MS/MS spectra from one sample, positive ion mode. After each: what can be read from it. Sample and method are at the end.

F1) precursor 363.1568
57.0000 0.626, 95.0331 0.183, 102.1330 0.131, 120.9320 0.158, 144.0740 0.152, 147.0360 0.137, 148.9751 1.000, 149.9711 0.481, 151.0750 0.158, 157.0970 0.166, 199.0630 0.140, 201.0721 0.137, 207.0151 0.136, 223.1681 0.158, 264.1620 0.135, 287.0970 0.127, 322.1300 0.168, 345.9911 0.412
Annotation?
Best ion formula, uncertain: C21H24NaO4+. This ion alone may not settle the call. Much of the strong signal is not assigned to this ion. Eluted at 750 s.

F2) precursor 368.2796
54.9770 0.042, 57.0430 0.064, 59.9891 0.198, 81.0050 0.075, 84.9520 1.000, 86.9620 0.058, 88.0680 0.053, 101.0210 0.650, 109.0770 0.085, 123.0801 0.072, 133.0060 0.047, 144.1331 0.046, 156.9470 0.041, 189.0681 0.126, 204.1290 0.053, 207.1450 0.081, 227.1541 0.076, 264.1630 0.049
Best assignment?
Best ion formula, uncertain: C21H38NO4+. Much of the strong signal is not assigned to this ion. Eluted at 750 s.

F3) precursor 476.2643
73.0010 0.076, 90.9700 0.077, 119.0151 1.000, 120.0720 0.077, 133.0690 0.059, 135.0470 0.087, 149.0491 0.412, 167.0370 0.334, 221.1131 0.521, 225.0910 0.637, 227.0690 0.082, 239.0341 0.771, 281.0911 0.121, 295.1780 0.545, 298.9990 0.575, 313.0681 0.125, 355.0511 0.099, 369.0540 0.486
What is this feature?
Best ion formula, uncertain: C26H38NO7+. Much of the strong signal is not assigned to this ion. Eluted at 750 s.

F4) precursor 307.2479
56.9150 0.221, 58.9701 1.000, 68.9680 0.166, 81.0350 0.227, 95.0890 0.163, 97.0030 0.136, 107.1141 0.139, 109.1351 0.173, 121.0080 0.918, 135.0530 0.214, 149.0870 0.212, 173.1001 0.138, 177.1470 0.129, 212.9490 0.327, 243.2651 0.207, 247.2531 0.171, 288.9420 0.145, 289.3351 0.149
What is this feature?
No annotation. Eluted at 750 s.

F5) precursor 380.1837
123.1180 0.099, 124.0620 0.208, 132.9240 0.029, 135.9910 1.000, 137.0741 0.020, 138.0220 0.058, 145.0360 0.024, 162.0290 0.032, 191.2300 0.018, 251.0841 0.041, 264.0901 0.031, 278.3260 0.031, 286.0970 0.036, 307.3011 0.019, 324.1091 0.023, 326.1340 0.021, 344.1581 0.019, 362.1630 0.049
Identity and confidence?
Best ion formula, uncertain: C21H27NNaO4+. This ion alone may not settle the call. Much of the strong signal is not assigned to this ion. Eluted at 750 s.

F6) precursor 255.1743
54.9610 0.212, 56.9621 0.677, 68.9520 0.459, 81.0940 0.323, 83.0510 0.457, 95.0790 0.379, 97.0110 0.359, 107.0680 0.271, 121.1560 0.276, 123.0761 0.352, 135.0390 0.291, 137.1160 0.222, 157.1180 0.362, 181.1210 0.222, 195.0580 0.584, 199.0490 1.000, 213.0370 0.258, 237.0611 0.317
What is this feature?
Unknown. Eluted at 750 s.

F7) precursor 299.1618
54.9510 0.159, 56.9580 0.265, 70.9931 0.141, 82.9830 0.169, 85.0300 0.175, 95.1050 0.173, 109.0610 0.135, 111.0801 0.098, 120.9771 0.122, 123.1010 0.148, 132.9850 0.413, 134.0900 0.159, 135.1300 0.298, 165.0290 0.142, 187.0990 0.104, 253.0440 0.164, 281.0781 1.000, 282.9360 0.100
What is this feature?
Best ion formula, uncertain: C17H24NaO3+. This ion alone may not settle the call. Eluted at 750 s.

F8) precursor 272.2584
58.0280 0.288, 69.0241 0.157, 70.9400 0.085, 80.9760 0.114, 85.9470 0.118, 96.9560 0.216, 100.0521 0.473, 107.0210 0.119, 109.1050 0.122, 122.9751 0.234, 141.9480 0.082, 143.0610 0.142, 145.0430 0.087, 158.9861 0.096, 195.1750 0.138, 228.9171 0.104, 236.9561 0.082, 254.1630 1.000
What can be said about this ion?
Best ion formula, uncertain: C16H34NO2+. Much of the strong signal is not assigned to this ion. Eluted at 750 s.

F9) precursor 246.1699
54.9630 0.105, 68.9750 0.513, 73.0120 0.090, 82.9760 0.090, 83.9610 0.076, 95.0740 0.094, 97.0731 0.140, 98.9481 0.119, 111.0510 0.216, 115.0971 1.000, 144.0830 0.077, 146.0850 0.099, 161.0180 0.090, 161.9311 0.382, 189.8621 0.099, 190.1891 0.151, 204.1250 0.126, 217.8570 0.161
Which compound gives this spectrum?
Best ion formula, uncertain: C12H24NO4+. Eluted at 750 s.

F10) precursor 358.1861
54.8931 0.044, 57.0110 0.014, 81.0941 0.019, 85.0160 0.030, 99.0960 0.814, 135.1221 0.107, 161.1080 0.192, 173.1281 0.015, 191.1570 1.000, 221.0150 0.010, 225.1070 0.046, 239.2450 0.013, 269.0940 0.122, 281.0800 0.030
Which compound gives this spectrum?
Ion formula C17H28NO7+; adduct and structure open. A better scan would help confirm this. Much of the strong signal is not assigned to this ion. Eluted at 751 s.

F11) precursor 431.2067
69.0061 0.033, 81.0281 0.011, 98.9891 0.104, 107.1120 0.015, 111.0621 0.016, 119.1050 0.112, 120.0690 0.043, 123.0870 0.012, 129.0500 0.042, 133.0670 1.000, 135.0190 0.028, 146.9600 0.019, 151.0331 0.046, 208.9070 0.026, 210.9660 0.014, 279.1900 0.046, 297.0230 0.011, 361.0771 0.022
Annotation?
Ion formula C24H31O7+; adduct and structure open. A better scan would help confirm this. Much of the strong signal is not assigned to this ion. Eluted at 751 s.

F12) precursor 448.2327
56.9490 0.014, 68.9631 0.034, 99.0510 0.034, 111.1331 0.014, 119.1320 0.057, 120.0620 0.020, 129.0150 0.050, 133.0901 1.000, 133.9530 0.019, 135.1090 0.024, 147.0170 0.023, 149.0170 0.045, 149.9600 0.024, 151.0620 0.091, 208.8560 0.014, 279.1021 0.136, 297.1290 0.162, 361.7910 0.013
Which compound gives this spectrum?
Ion formula C24H34NO7+; adduct and structure open. A better scan would help confirm this. Eluted at 751 s.

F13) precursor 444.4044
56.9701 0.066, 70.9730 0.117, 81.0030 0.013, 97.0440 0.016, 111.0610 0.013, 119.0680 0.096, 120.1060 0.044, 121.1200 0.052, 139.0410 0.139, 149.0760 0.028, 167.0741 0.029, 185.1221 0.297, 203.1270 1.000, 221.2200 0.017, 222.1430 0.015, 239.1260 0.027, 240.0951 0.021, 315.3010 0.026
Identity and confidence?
[M+NH4]+ of C26H50O4; a weak lead is bis (2ethylhexyl) sebacate, CCCCC(CC)COC(=O)CCCCCCCCC(=O)OCC(CC)CCCC or something close to it. (p = 0.61). Eluted at 751 s.
Chance of each structure for C26H50O4 [M+NH4]+: 0.29 Dioctyl sebacate, CCCCCCCCOC(=O)CCCCCCCCC(=O)OCCCCCCCC | 0.13 bis (2ethylhexyl) sebacate, CCCCC(CC)COC(=O)CCCCCCCCC(=O)OCC(CC)CCCC | 0.08 10-O-octan-2-yl 1-O-octyl decanedioate, CCCCCCCCOC(=O)CCCCCCCCC(=O)OC(C)CCCCCC | 0.04 10-O-decan-2-yl 1-O-hexyl decanedioate, CCCCCCCCC(C)OC(=O)CCCCCCCCC(=O)OCCCCCC | 0.04 7-O-hexadecyl 1-O-propyl heptanedioate, CCCCCCCCCCCCCCCCOC(=O)CCCCCC(=O)OCCC | 0.42 not listed
Peaks: 203.1270 = C10H19O4+

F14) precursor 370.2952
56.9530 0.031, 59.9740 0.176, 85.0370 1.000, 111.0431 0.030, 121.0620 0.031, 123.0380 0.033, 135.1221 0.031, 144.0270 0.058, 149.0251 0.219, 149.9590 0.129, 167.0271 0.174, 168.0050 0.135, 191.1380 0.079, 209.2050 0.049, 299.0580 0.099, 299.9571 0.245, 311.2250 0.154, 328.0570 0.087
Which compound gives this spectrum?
Best ion formula, uncertain: C21H40NO4+. Eluted at 751 s.

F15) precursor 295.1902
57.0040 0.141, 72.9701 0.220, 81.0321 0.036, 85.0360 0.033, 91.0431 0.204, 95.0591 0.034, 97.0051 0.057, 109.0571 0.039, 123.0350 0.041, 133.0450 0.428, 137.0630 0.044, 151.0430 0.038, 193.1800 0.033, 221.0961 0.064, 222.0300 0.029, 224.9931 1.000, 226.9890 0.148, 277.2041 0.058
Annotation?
Reads as siloxane background ion. A better scan would help confirm this. (p = 0.93). Eluted at 751 s.

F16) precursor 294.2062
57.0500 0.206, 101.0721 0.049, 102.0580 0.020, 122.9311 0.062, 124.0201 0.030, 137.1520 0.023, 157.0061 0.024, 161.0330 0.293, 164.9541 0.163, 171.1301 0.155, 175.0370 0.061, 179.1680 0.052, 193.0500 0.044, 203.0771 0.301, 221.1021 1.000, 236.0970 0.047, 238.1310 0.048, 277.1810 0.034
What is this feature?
Best ion formula, uncertain: C17H28NO3+. A better scan would help confirm this. Much of the strong signal is not assigned to this ion. Eluted at 751 s.

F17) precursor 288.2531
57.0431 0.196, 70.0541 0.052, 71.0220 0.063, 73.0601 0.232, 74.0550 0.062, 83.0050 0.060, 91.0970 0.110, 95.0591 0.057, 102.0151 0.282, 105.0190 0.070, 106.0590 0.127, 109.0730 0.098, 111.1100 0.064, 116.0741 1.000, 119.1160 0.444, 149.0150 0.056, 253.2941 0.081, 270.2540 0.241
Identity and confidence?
Best ion formula, uncertain: C16H34NO3+. Eluted at 751 s.

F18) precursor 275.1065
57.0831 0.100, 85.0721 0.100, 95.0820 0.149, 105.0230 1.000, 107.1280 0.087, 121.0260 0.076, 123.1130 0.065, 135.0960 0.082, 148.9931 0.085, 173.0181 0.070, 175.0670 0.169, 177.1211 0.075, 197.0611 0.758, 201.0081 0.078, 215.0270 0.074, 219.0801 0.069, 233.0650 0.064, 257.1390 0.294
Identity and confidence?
Ion formula C19H15O2+; adduct and structure open. A better scan would help confirm this. Eluted at 751 s.

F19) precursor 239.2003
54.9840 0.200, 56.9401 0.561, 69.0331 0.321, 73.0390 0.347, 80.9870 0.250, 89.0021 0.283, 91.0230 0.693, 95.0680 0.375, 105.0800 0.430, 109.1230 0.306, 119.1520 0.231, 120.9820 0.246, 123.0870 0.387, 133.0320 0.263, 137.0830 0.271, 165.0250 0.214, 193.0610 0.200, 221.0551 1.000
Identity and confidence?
Best ion formula, uncertain: C15H27O2+. Much of the strong signal is not assigned to this ion. Eluted at 751 s.

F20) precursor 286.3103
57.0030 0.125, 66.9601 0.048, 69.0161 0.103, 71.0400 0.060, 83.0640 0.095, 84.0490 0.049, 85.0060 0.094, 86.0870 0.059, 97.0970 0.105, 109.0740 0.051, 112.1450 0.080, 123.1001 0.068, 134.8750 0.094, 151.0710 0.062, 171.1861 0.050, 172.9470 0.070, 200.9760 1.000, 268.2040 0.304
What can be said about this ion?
Best ion formula, uncertain: C18H40NO+. Much of the strong signal is not assigned to this ion. Eluted at 751 s.

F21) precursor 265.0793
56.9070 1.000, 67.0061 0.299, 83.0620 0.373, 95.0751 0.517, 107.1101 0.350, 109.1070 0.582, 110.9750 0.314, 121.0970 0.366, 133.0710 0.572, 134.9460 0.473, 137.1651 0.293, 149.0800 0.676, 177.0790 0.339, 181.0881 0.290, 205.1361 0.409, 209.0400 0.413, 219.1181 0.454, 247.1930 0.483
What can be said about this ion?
Unassigned. Eluted at 751 s.

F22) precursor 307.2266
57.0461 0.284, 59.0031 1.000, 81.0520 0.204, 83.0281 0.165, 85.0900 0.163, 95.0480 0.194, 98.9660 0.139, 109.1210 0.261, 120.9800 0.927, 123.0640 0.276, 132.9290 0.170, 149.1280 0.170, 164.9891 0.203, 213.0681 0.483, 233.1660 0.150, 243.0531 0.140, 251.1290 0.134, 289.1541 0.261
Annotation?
Not annotated. Eluted at 752 s.

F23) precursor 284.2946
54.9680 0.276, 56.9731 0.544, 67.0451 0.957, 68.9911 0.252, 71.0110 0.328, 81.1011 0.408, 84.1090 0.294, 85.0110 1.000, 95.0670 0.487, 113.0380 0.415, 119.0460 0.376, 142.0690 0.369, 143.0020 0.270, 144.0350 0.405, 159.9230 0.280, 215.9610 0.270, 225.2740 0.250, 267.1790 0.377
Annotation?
Best ion formula, uncertain: C18H38NO+. Much of the strong signal is not assigned to this ion. Eluted at 752 s.

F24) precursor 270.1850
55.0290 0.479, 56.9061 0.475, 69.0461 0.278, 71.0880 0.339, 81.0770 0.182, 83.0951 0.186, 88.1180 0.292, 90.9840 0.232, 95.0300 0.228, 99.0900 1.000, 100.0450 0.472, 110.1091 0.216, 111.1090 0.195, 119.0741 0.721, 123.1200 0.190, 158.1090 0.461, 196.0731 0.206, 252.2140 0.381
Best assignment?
Unassigned. Eluted at 752 s.

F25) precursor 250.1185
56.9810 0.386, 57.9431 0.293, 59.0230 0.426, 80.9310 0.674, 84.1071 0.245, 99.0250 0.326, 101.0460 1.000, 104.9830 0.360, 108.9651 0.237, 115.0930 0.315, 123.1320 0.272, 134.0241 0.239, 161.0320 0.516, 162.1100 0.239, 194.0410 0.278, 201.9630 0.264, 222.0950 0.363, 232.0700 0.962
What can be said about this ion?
Best ion formula, uncertain: C12H16N3O3+. Eluted at 752 s.

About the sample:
Sample origin: Homo sapiens
Acquired on: Orbitrap Eclipse
Method: MS/MS in quadrupole linear ion trap
Material: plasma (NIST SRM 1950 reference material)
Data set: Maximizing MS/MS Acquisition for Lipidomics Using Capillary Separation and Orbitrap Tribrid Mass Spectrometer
Tags: lipidomics, nanoLC, tribrid instrument
MassIVE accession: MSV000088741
